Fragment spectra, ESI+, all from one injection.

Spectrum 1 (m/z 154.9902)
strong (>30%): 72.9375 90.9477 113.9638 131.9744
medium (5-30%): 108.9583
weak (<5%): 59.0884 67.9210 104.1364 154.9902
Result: Likely inorganic or metal-containing ion. RT 9.5 min.

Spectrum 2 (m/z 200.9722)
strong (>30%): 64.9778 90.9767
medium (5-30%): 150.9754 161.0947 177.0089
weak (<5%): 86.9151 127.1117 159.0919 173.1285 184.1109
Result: Likely inorganic or metal-containing ion. This scan alone may not settle the call. RT 11.8 min.

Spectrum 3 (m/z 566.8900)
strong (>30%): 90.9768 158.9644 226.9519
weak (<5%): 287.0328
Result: Likely inorganic or metal-containing ion. RT 11.8 min.

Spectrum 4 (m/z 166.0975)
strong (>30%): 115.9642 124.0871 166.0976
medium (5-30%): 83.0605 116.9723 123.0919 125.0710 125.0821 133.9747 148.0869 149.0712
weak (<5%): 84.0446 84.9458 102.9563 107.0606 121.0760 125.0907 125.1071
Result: C8H12N3O+; most likely C8H11N3O as [M+H]+. No structure assigned. This scan alone may not settle the call. RT 11.8 min.
Peaks: 83.0605 C4H7N2+ loss of C4H5NO | 84.0446 C4H6NO+ loss of C4H6N2 | 123.0919 C7H11N2+ loss of HNCO | 124.0871 C6H10N3+ loss of C2H2O | 125.0710 C6H9N2O+ loss of C2H3N | 148.0869 C8H10N3+ loss of H2O | 149.0712 C8H9N2O+ loss of NH3 | 166.0976 C8H12N3O+ precursor

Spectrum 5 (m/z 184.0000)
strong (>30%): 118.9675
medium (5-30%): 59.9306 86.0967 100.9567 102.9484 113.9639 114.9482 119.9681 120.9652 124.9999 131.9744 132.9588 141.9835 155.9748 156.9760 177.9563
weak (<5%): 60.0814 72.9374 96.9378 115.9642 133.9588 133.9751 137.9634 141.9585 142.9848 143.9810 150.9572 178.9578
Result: Likely inorganic or metal-containing ion. RT 9.0 min.

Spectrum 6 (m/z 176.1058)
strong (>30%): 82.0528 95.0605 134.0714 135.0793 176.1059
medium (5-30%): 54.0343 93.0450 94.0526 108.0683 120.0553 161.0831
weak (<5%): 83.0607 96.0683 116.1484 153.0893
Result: Small ions: 134.0714 C7H8N3+, 120.0553 C6H6N3+, 54.0343 C3H4N+. Formula: undetermined. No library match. RT 11.6 min.

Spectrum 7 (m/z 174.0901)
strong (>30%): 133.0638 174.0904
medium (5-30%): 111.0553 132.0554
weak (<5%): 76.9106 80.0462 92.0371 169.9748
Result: Small ions: 132.0554 C7H6N3+. Formula: undetermined. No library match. RT 11.7 min.

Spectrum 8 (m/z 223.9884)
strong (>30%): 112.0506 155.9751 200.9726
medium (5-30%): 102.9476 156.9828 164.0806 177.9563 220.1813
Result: Likely inorganic or metal-containing ion. RT 11.8 min.

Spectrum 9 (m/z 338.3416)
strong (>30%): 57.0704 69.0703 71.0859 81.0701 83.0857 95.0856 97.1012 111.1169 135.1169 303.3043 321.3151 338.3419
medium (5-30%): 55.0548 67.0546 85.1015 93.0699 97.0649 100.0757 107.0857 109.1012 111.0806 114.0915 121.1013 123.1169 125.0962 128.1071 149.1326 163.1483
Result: C22H44NO+; most likely C22H43NO as [M+H]+. No structure assigned. Class: Fatty Acyls. RT 9.0 min.
Peaks: 55.0548 C4H7+ | 57.0704 C4H9+ | 67.0546 C5H7+ | 69.0703 C5H9+ | 71.0859 C5H11+ | 81.0701 C6H9+ | 83.0857 C6H11+ | 85.1015 C6H13+ | 93.0699 C7H9+ | 95.0856 C7H11+ | 97.0649 C6H9O+ | 97.1012 C7H13+ | 100.0757 C5H10NO+ | 107.0857 C8H11+ | 109.1012 C8H13+ | 111.0806 C7H11O+ | 111.1169 C8H15+ | 114.0915 C6H12NO+ | 121.1013 C9H13+ | 123.1169 C9H15+ | 125.0962 C8H13O+ | 128.1071 C7H14NO+ | 135.1169 C10H15+ | 149.1326 C11H17+ loss of C11H27NO | 163.1483 C12H19+ loss of C10H25NO | 303.3043 C22H39+ loss of H2O + NH3 | 321.3151 C22H41O+ loss of NH3 | 338.3419 C22H44NO+ precursor

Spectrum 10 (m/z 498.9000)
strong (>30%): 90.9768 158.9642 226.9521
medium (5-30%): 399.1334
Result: Reads as salt cluster ion (C7H3O10F6Na6+). RT 11.8 min.

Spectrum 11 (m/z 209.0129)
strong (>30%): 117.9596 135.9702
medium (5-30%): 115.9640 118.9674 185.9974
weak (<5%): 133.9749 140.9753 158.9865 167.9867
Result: Likely inorganic or metal-containing ion. RT 9.1 min.

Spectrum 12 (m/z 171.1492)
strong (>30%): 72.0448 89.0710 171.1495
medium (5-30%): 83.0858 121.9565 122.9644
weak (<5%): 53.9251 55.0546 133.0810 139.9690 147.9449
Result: C9H19N2O+; most likely C9H18N2O as [M+H]+. No structure assigned. RT 9.2 min.
Peaks: 72.0448 C3H6NO+ loss of C6H13N | 83.0858 C6H11+ loss of C3H8N2O | 89.0710 C3H9N2O+ loss of C6H10 | 171.1495 C9H19N2O+ precursor
Structure candidates for C9H18N2O [M+H]+, most likely first: 3-Cyclohexyl-1,1-dimethylurea, CN(C)C(=O)NC1CCCCC1 (28%) | not listed (72%)

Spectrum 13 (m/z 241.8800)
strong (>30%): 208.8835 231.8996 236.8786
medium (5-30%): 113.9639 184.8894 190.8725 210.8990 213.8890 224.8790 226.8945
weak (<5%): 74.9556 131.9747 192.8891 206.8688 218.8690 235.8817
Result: Likely inorganic or metal-containing ion. RT 9.1 min.

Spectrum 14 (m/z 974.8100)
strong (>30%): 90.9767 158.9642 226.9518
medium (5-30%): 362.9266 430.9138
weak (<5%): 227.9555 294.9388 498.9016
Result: Reads as salt cluster ion (C14H10O24F6Na13+). RT 11.8 min.

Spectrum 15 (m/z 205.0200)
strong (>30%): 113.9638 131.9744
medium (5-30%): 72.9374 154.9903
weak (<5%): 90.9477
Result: Likely inorganic or metal-containing ion. RT 9.4 min.

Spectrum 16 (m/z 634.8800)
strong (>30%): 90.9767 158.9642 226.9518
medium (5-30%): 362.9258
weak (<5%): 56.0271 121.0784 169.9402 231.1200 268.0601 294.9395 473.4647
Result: Likely inorganic or metal-containing ion. RT 11.8 min.

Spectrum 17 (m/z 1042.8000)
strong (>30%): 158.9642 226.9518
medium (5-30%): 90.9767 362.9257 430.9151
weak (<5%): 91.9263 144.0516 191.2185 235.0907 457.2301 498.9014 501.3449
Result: Reads as salt cluster ion (C15H11O26F6Na14+). RT 11.8 min.

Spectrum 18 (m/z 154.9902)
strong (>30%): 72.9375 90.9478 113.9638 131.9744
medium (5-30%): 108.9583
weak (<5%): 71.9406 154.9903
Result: Likely inorganic or metal-containing ion. RT 9.0 min.

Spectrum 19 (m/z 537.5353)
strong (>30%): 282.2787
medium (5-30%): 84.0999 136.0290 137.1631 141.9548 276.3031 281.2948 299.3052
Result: Tentatively N-[2-(hexadecanoylamino)ethyl]hexadecanamide, CCCCCCCCCCCCCCCC(=O)NCCNC(=O)CCCCCCCCCCCCCCC or a related isomer (C34H68N2O2, [M+H]+). Class: Fatty Acyls. RT 10.8 min.
Peaks: 281.2948 C18H37N2+ | 282.2787 C18H36NO+ | 299.3052 C18H39N2O+
Structure candidates for C34H68N2O2 [M+H]+, most likely first: N-[2-(hexadecanoylamino)ethyl]hexadecanamide, CCCCCCCCCCCCCCCC(=O)NCCNC(=O)CCCCCCCCCCCCCCC (54%) | 2-hexyl-N-[2-(2-hexyldecanoylamino)ethyl]decanamide, CCCCCCCCC(CCCCCC)C(=O)NCCNC(=O)C(CCCCCC)CCCCCCCC (4%) | not listed (42%)

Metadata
Sample origin: Mus musculus
Instrument: Q Exactive
Sample: extract: methanol-water (1:1); material: esophagus; method: reverse phase C18, positive ESI, Q Exactive
Data set: ABX 3D Mouse Plates 1-16
